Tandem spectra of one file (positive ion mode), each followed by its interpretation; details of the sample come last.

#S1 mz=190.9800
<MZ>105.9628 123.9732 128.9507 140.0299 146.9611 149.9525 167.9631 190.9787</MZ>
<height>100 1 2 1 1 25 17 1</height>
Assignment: Likely inorganic or metal-containing ion. Eluted at 0.7 min.

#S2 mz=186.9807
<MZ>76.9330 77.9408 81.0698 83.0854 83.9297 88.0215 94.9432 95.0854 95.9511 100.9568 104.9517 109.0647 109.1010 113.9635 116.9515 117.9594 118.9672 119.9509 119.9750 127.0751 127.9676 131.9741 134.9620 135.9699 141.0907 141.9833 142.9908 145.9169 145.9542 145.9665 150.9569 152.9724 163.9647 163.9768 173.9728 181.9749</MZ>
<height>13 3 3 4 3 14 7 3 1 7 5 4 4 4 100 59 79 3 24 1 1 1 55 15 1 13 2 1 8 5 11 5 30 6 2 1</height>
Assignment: Likely inorganic or metal-containing ion. Eluted at 0.8 min.

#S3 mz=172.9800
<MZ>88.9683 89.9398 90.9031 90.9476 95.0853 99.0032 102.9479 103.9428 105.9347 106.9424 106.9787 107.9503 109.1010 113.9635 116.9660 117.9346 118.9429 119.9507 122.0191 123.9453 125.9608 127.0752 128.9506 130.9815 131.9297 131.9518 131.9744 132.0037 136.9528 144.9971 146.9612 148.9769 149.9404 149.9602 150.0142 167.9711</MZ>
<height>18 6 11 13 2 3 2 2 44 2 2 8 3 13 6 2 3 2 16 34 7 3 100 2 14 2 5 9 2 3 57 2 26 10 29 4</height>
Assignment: Likely inorganic or metal-containing ion. Eluted at 0.9 min.

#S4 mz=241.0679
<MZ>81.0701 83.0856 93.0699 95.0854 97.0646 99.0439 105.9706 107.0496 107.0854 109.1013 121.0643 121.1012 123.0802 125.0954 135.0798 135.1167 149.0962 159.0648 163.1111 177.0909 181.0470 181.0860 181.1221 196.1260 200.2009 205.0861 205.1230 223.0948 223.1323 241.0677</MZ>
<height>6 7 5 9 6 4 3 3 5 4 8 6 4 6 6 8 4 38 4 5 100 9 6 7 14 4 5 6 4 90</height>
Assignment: Losses from the precursor: C2H4O2 to 181.0470. Fragment formulas: 181.0470 C7H10NaO4+, 159.0648 C7H11O4+. [M+Na]+ of C9H14O6; probably triacetin, CC(=O)OCC(COC(C)=O)OC(C)=O or a near isomer. Class: Glycerolipids. Eluted at 1.7 min.
Structure candidates for C9H14O6 [M+Na]+, most likely first: triacetin, CC(=O)OCC(COC(C)=O)OC(C)=O, p=0.46; something else, p=0.54

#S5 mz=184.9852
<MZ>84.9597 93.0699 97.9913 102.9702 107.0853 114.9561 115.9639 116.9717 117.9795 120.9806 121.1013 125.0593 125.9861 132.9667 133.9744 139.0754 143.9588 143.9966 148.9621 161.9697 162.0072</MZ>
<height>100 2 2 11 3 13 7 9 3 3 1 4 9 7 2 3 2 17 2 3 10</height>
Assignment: Likely inorganic or metal-containing ion. Eluted at 2.4 min.

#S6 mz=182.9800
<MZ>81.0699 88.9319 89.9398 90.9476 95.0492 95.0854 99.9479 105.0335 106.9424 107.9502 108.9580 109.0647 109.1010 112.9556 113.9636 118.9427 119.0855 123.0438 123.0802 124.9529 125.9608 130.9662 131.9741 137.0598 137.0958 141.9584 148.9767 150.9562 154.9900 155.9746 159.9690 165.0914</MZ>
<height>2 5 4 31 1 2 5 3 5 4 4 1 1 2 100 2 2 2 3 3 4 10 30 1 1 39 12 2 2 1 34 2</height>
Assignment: Likely inorganic or metal-containing ion. Eluted at 2.5 min.

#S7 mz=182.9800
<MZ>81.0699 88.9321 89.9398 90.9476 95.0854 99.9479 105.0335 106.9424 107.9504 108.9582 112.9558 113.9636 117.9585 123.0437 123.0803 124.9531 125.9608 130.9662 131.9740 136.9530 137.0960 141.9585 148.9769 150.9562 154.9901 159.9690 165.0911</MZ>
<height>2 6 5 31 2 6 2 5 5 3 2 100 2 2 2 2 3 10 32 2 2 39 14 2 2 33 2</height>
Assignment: Likely inorganic or metal-containing ion. Eluted at 3.3 min.

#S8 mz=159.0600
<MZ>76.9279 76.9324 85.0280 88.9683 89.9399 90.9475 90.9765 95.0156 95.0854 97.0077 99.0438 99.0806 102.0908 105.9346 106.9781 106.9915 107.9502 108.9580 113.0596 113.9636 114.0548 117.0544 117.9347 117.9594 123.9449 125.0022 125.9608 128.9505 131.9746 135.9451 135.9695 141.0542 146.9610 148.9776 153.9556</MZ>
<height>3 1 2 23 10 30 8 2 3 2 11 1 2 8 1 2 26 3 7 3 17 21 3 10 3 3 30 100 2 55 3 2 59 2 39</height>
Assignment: No confident match or formula. Eluted at 3.6 min.

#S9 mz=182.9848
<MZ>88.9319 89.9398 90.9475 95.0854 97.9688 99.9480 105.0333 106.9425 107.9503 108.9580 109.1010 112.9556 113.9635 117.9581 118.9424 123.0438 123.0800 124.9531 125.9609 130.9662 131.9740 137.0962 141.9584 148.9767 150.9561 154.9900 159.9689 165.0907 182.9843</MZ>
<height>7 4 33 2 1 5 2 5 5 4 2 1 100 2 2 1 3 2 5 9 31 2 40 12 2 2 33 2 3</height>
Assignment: Likely inorganic or metal-containing ion. Eluted at 4.1 min.

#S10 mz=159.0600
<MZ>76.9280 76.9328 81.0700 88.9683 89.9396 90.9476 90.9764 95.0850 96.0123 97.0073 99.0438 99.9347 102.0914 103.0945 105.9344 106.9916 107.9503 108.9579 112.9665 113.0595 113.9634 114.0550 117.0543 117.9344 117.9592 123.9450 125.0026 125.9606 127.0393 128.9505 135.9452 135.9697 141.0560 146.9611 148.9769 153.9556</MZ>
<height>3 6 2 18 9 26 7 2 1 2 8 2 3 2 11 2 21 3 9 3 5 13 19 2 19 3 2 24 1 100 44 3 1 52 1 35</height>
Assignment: Unassigned. Eluted at 4.1 min.

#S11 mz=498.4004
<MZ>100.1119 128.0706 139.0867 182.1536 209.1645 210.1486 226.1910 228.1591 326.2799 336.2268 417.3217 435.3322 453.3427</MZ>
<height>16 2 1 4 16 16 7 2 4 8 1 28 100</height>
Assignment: Losses from the precursor: C2H7N to 453.3427. Tentative composition C25H56NO8+. This spectrum alone may not be enough to confirm it. Eluted at 4.6 min.
Structure candidates for C25H52O8 [M+NH4]+, most likely first: CCCCCCCCCCCOCCOCCOCCOCCOCCOCCOCCO, p=0.29; something else, p=0.71

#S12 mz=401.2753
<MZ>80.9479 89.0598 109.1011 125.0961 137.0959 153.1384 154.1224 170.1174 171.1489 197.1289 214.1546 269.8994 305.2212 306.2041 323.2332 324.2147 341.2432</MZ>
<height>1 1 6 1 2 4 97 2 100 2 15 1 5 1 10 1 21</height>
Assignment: Candidate ion formulas, none certain: C19H37N4O5+ 0.59. Top candidate: [M+H]+ of C19H36N4O5. Assuming C19H37N4O5+: fragment formulas: 341.2432 C18H33N2O4+, 171.1489 C9H19N2O+, 154.1224 C9H16NO+. Eluted at 5.3 min.

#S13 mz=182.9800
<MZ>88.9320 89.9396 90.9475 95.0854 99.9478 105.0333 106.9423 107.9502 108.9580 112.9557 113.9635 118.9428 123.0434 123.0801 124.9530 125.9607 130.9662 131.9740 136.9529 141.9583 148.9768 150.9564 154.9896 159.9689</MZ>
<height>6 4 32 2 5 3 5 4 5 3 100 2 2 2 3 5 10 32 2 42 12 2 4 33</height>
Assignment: Likely inorganic or metal-containing ion. Eluted at 5.3 min.

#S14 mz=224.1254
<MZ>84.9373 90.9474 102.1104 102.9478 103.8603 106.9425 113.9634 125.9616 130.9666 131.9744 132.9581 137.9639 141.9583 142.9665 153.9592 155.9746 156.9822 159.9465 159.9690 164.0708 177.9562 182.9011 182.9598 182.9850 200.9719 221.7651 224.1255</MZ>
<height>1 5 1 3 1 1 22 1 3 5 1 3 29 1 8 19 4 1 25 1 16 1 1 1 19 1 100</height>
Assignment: Likely inorganic or metal-containing ion. Eluted at 5.4 min.

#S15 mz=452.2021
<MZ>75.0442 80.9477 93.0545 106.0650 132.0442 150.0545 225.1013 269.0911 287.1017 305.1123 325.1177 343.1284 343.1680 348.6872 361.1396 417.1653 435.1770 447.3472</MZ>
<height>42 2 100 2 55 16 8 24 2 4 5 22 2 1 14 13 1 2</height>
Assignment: Losses from the precursor: H2O + NH3 to 417.1653, C3H9NO2 to 361.1396. Fragments: 132.0442 C8H6NO+, 93.0545 C3H9O3+, 75.0442 C3H7O2+. Ion C21H30N3O8+, likely [M+NH4]+ of C21H26N2O8; structure open. Eluted at 5.6 min.
Structure candidates for C21H26N2O8 [M+NH4]+, most likely first: O=C(Nc1ccc(Cc2ccc(NC(=O)OCC(O)CO)cc2)cc1)OCC(O)CO (in silico), p=0.19; something else, p=0.81

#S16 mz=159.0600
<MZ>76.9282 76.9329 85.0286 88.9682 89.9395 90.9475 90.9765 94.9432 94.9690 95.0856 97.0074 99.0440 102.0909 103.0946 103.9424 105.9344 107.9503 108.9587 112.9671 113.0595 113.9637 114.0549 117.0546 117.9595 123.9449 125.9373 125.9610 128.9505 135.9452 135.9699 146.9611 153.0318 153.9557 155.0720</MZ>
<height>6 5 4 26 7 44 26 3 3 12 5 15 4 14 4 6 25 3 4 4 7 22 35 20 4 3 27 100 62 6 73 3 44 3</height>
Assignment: Not annotated. Eluted at 5.7 min.
